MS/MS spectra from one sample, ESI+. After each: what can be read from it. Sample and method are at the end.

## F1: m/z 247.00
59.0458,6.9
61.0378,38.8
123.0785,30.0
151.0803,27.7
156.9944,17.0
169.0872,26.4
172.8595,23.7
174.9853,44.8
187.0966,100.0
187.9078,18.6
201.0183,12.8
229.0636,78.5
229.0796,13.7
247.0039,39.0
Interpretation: Likely inorganic or metal-containing ion. A better scan would help confirm this. tR 5.5 min.

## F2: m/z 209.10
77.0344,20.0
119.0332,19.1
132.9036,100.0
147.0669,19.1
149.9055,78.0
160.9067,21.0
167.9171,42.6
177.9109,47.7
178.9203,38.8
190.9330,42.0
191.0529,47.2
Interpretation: Likely inorganic or metal-containing ion. tR 5.5 min.

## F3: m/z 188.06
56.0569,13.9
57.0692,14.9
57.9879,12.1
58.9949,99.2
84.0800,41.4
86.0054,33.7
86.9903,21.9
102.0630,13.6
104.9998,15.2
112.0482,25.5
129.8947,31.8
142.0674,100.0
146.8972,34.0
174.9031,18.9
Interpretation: Likely inorganic or metal-containing ion. A better scan would help confirm this. tR 5.2 min.

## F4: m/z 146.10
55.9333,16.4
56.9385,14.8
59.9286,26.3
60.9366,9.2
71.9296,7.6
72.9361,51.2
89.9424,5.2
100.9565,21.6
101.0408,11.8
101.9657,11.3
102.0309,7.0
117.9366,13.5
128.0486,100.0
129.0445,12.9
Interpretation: Likely inorganic or metal-containing ion. A better scan would help confirm this. tR 6.1 min.

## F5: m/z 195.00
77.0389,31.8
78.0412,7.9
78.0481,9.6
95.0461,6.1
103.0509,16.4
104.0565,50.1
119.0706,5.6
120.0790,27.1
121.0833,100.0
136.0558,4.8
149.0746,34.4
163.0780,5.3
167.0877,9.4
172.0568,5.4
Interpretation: No confident match or formula. tR 5.9 min.

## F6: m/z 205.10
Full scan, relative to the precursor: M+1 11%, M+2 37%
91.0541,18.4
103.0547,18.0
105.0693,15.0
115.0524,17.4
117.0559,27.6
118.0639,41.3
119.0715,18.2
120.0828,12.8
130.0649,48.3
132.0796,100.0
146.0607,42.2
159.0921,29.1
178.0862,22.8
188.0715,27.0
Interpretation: No confident match or formula. tR 6.2 min.

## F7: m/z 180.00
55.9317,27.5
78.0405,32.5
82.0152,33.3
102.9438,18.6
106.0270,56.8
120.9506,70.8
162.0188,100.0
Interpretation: Likely inorganic or metal-containing ion. A better scan would help confirm this. tR 5.9 min.

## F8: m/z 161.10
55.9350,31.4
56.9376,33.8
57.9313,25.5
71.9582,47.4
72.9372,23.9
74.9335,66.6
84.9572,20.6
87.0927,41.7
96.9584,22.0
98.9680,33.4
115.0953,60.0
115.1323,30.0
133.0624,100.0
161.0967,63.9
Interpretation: Likely inorganic or metal-containing ion. A better scan would help confirm this. The spectrum may be mixed. tR 5.2 min.

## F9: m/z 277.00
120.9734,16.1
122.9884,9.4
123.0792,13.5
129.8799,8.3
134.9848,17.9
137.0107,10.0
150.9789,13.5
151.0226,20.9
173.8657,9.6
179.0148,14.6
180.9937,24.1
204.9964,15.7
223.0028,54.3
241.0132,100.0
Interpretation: Likely inorganic or metal-containing ion. A better scan would help confirm this. tR 5.5 min.

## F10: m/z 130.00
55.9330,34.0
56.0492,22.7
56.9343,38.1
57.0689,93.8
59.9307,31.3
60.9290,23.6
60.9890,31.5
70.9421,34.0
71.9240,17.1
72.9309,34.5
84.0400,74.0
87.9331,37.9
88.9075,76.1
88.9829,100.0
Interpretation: Likely inorganic or metal-containing ion. A better scan would help confirm this. tR 5.4 min.

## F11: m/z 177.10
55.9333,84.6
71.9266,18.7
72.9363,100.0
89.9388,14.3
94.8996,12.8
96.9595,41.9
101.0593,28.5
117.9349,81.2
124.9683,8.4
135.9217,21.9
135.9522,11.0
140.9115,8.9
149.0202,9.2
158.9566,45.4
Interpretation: Likely inorganic or metal-containing ion. tR 5.4 min.

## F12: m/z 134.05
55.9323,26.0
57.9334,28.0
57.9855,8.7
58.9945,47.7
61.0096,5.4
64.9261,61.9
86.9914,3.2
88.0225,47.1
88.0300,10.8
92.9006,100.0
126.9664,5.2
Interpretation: Likely inorganic or metal-containing ion. A better scan would help confirm this. tR 5.2 min.

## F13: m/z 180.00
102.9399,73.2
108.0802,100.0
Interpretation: Likely inorganic or metal-containing ion. A better scan would help confirm this. tR 5.7 min.

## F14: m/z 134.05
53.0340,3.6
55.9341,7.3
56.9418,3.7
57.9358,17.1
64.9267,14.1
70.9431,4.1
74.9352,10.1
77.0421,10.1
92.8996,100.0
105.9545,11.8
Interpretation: Likely inorganic or metal-containing ion. tR 5.9 min.

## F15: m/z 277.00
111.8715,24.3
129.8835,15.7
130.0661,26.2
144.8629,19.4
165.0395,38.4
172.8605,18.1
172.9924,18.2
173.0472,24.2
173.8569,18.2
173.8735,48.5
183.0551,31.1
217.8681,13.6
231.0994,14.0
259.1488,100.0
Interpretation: Likely inorganic or metal-containing ion. A better scan would help confirm this. tR 6.2 min.

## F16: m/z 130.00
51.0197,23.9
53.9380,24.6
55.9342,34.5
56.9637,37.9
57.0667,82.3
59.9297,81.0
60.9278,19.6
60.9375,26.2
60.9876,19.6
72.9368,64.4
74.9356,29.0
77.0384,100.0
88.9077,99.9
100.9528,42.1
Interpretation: Likely inorganic or metal-containing ion. tR 5.9 min.

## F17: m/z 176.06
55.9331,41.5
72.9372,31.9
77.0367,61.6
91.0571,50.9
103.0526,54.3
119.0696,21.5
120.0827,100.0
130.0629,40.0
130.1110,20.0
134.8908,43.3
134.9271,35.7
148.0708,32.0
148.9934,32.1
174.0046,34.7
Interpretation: Likely inorganic or metal-containing ion. A better scan would help confirm this. tR 5.9 min.

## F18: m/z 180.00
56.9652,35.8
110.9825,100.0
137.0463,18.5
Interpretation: Likely inorganic or metal-containing ion. A better scan would help confirm this. tR 5.4 min.

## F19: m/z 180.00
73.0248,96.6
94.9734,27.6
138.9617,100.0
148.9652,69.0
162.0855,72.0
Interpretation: Likely inorganic or metal-containing ion. A better scan would help confirm this. tR 5.6 min.

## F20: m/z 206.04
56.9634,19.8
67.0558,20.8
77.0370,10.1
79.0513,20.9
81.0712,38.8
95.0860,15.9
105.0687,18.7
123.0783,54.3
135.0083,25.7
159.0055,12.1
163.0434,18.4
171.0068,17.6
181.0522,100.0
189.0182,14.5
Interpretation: No annotation. tR 5.5 min.

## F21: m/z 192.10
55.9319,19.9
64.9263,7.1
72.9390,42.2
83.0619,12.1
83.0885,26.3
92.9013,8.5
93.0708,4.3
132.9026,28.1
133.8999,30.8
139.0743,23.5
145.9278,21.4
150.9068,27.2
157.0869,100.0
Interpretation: Likely inorganic or metal-containing ion. A better scan would help confirm this. tR 6.0 min.

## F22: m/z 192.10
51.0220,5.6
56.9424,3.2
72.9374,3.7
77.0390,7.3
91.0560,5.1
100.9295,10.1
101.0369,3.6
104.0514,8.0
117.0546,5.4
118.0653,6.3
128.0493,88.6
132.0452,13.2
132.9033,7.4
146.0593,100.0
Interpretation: Likely inorganic or metal-containing ion. A better scan would help confirm this. tR 5.4 min.

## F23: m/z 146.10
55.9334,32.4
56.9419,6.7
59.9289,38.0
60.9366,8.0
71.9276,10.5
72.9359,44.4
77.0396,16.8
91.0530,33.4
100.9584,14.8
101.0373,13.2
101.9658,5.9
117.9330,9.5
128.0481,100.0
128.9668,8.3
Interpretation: Likely inorganic or metal-containing ion. A better scan would help confirm this. tR 5.4 min.

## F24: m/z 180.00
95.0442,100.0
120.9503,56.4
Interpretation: Likely inorganic or metal-containing ion. A better scan would help confirm this. tR 5.3 min.

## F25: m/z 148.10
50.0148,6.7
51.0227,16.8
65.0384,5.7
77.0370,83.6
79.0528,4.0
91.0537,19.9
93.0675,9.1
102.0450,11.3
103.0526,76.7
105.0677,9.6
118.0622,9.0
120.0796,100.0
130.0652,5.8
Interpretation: Unknown. tR 6.0 min.

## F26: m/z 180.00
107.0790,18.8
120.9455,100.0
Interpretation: Likely inorganic or metal-containing ion. A better scan would help confirm this. tR 5.9 min.

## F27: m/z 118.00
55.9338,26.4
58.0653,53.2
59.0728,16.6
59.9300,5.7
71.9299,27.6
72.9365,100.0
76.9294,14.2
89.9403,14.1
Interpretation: Likely inorganic or metal-containing ion. tR 5.6 min.

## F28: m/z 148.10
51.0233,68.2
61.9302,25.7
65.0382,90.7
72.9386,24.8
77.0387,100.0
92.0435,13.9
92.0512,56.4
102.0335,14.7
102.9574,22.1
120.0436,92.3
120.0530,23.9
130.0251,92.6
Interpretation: Likely inorganic or metal-containing ion. A better scan would help confirm this. tR 5.5 min.

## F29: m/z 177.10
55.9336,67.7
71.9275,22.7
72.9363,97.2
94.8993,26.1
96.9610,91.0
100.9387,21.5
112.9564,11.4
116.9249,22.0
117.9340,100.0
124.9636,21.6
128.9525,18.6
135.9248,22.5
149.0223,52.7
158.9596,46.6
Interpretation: Likely inorganic or metal-containing ion. tR 5.9 min.

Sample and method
Species: Mus musculus
Mass spectrometer: ABI Sciex 5600 TripleTOF
Preparation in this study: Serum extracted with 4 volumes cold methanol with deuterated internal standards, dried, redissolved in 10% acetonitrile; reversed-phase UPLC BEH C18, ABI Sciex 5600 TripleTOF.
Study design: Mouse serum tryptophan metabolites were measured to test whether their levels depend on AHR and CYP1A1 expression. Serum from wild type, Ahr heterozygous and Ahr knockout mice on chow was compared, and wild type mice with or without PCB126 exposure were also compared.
Sample metadata: treatment: PCB126; material: serum; genotype: wild type; chromatography: Reversed phase; ACQUITY UPLC BEH C18 (100 x 2.1mm,1.7um)
Project: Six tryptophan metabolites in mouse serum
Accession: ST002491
